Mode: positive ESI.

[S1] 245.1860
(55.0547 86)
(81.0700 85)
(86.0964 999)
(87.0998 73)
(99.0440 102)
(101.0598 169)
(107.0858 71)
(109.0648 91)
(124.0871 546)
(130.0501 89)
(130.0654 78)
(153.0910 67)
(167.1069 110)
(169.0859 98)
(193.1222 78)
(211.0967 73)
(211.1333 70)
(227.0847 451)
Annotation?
Likely formula C12H24N2O3 ([M+H]+, ion C12H25N2O3+). Class: Carboxylic acids and derivatives. It comes off at 2.4 min.
Fragment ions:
55.0547 = C4H7+
81.0700 = C6H9+
86.0964 = C5H12N+
99.0440 = C5H7O2+
101.0598 = C5H9O2+
107.0858 = C8H11+
109.0648 = C7H9O+
130.0501 = C5H8NO3+
130.0654 = C9H8N+
153.0910 = C9H13O2+ (C3H12N2O lost)
167.1069 = C10H15O2+ (C2H10N2O lost)

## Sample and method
Source: Homo sapiens
Instrument: Q Exactive
Study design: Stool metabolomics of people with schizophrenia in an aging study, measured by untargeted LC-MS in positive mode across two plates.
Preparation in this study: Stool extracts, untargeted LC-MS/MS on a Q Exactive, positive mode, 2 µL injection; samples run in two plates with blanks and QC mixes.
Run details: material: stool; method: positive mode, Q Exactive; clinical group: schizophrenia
Dataset: Schizophrenia and aging study
